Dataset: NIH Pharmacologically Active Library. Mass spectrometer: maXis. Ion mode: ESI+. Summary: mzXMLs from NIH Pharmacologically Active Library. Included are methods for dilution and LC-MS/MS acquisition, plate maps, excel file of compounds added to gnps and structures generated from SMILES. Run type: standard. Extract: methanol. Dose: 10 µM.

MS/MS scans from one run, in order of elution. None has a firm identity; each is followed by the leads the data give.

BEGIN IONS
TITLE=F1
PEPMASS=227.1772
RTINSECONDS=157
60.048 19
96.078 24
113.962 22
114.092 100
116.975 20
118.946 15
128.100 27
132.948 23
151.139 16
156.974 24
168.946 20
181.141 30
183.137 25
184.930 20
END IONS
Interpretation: The ion is C12H23N2O2+. A better scan would help confirm this. Much of the strong signal is not assigned to this ion.

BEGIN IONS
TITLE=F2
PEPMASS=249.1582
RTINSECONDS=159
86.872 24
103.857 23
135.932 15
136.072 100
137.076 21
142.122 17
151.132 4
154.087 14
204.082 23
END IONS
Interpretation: The ion is C12H22N2NaO2+. A better scan would help confirm this. (p = 0.97).
Assigned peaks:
136.072 = C6H11NNaO+ (C6H11NO lost)
142.122 = C8H16NO+ (C4H6NNaO lost)
154.087 = C8H12NO2+ (C4H10NNa lost)

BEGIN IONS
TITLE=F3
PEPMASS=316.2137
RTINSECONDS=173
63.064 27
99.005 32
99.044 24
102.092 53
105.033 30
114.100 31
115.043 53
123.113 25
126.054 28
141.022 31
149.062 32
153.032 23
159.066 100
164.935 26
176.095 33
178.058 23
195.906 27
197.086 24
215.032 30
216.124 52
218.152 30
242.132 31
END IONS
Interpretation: Tentative composition C16H30NO5+. Much of the strong signal is not assigned to this ion.

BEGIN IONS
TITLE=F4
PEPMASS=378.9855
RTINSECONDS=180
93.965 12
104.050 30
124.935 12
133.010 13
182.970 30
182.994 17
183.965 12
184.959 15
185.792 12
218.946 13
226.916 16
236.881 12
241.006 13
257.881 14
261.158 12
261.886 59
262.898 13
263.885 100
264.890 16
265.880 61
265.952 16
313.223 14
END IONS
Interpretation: Reads as inorganic or metal-containing ion. A better scan would help confirm this. (p = 0.78)

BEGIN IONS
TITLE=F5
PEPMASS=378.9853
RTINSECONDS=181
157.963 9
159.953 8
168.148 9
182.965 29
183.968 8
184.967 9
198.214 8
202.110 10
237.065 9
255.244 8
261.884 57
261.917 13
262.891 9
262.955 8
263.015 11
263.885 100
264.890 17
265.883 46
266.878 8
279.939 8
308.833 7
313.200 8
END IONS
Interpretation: Reads as inorganic or metal-containing ion. (p = 0.80)

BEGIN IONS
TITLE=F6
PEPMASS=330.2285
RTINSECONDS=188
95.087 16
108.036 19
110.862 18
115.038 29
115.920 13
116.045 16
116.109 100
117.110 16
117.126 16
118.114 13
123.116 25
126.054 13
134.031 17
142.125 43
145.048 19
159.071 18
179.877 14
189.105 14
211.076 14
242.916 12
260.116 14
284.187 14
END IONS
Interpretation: The ion is C17H32NO5+. A better scan would help confirm this. Much of the strong signal is not assigned to this ion.

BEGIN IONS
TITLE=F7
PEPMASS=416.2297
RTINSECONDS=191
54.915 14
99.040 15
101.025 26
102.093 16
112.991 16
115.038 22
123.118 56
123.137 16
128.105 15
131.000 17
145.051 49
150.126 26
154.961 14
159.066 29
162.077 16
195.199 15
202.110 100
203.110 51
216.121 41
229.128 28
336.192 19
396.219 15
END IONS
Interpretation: C20H34NO8+; most likely C20H33NO8 as [M+H]+. No structure assigned. A better scan would help confirm this. (p = 0.89).
Candidates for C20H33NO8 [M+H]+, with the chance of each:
COC(=O)CCC(=O)OCCN1C(C)(C)CC(OC(=O)CCC(=O)O)CC1(C)C (in silico) (14%)
not listed (86%)
Assigned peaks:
101.025 = C4H5O3+
115.038 = C5H7O3+
123.118 = C9H15+
128.105 = C7H14NO+
145.051 = C6H9O4+
150.126 = C10H16N+
159.066 = C7H11O4+
162.077 = C6H12NO4+
216.121 = C10H18NO4+

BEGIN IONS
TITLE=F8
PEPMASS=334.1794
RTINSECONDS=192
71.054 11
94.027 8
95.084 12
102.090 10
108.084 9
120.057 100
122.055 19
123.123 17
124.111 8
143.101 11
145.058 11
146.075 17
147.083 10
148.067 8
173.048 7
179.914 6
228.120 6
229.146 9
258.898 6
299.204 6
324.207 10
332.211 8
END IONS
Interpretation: [M+Na]+ of C20H25NO2; best candidate, uncertain: Adiphenine, CCN(CC)CCOC(=O)C(c1ccccc1)c1ccccc1. This ion alone may not settle the call. (p = 0.54).
Assigned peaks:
102.090 = C5H12NO+
122.055 = C5H9NNaO+

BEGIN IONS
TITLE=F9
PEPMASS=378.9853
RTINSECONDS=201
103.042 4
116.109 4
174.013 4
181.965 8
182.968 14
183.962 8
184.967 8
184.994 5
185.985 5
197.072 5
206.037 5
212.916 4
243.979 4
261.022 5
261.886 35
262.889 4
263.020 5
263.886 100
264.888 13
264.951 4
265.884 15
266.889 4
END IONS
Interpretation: Reads as inorganic or metal-containing ion. (p = 0.80)

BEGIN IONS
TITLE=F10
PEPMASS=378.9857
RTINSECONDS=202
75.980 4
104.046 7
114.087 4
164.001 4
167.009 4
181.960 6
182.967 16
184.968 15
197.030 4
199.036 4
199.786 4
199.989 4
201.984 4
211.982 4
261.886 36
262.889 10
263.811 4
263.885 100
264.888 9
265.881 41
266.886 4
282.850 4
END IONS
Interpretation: Reads as inorganic or metal-containing ion. (p = 0.80)

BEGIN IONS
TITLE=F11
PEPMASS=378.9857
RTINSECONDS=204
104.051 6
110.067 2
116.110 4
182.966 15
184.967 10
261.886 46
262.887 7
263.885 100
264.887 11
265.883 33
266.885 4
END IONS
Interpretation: Reads as inorganic or metal-containing ion. (p = 0.80)

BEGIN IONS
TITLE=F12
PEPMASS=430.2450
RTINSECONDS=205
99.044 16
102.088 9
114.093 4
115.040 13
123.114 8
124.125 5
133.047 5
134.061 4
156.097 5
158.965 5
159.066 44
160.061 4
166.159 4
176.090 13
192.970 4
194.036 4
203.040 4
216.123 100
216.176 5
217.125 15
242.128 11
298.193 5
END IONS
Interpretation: [M+H]+ of C21H35NO8, probably COC(=O)CCC(=O)OCCN1C(C)(C)CC(OC(=O)CCC(=O)OC)CC1(C)C. (p = 0.74).
Candidates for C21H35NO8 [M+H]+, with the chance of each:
COC(=O)CCC(=O)OCCN1C(C)(C)CC(OC(=O)CCC(=O)OC)CC1(C)C (74%)
not listed (26%)
Assigned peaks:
99.044 = C5H7O2+
115.040 = C5H7O3+
134.061 = C8H8NO+
159.066 = C7H11O4+
166.159 = C11H20N+
176.090 = C7H14NO4+
216.123 = C10H18NO4+
216.176 = C15H22N+

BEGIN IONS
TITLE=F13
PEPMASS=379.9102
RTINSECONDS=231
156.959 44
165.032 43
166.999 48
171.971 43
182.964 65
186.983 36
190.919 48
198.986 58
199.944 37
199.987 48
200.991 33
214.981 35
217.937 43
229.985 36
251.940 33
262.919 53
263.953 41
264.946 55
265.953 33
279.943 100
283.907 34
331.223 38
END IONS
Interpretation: [M+H]+ of C8H8Cl3N3O4S2; best candidate, uncertain: Clorsulon, Nc1cc(C(Cl)=C(Cl)Cl)c(S(N)(=O)=O)cc1S(N)(=O)=O. (p = 0.57).
Candidates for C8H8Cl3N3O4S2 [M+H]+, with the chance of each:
Clorsulon, Nc1cc(C(Cl)=C(Cl)Cl)c(S(N)(=O)=O)cc1S(N)(=O)=O (57%)
trichlormethiazide, NS(=O)(=O)c1cc2c(cc1Cl)NC(C(Cl)Cl)NS2(=O)=O (9%)
4-amino-5-(1,2,2-trichloroethenyl)benzene-1,3-disulfonamide, Nc1c(C(Cl)=C(Cl)Cl)cc(S(N)(=O)=O)cc1S(N)(=O)=O (4%)
2-amino-4-(1,2,2-trichloroethenyl)benzene-1,3-disulfonamide, Nc1c(S(N)(=O)=O)ccc(C(Cl)=C(Cl)Cl)c1S(N)(=O)=O (3%)
not listed (27%)
Assigned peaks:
165.032 = C4H9N2O3S+
199.944 = C3H4Cl2N3OS+ (C5H5ClO3S lost)
214.981 = C5H9Cl2N2OS+ (C3ClNO3S lost)
265.953 = C7H6Cl2N3O2S+ (CH3ClO2S lost)
279.943 = C8H5Cl3N3O2+ (H4O2S2 lost)

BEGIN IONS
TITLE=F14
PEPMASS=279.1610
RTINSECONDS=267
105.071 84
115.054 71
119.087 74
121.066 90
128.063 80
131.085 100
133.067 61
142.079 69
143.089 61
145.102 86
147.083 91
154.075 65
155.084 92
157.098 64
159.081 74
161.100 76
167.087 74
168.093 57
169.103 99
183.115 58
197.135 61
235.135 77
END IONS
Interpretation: Tentative composition C16H23O4+.

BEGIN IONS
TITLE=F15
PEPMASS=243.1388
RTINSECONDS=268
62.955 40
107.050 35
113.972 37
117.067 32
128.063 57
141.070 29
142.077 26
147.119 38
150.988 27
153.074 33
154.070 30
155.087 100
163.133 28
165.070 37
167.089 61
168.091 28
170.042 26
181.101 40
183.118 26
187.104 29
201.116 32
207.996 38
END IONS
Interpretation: Tentative composition C16H19O2+. Much of the strong signal is not assigned to this ion.

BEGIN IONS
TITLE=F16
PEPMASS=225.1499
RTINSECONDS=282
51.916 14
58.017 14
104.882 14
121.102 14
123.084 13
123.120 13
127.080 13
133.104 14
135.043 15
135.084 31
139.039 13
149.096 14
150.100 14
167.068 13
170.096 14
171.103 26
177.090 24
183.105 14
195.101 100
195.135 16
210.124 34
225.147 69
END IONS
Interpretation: Tentative composition C13H21O3+. Much of the strong signal is not assigned to this ion.

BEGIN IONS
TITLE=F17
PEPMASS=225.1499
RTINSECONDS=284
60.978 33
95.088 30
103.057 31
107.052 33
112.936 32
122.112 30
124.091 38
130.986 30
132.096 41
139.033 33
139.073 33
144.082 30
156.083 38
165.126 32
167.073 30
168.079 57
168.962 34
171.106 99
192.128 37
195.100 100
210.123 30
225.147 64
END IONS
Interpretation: Tentative composition C13H21O3+. A better scan would help confirm this. Much of the strong signal is not assigned to this ion.

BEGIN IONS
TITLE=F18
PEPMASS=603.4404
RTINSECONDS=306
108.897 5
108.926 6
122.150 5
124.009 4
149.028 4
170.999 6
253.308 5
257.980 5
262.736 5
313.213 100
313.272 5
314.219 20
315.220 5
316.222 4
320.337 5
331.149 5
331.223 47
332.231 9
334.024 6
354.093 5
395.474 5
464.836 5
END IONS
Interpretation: Tentative composition C40H59O4+. (p = 0.69).
Assigned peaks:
313.213 = C21H29O2+
313.272 = C19H37O3+
331.223 = C21H31O3+

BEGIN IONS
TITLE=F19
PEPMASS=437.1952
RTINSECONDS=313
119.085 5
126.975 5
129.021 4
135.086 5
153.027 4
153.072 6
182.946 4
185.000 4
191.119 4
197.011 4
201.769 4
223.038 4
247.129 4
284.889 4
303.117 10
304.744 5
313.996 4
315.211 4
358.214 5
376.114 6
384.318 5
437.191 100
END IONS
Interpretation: The ion is C24H30NaO6+. This ion alone may not settle the call.

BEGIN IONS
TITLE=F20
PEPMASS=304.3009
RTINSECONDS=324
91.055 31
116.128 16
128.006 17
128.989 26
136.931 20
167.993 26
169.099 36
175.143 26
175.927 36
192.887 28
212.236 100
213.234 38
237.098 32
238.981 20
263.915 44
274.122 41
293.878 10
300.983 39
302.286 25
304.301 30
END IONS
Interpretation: The ion is C21H38N+. Much of the strong signal is not assigned to this ion.

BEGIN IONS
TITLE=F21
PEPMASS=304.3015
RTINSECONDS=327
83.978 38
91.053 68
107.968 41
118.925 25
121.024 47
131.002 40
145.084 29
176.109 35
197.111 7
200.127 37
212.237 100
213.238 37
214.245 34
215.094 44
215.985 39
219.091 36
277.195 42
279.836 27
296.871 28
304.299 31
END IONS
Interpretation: Tentative composition C21H38N+. Much of the strong signal is not assigned to this ion.

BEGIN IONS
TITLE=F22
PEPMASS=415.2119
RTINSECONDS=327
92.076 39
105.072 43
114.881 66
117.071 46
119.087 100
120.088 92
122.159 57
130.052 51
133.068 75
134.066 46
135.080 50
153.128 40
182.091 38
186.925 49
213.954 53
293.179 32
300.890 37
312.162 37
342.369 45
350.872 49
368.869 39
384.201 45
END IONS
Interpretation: Tentative composition C24H31O6+. Much of the strong signal is not assigned to this ion.
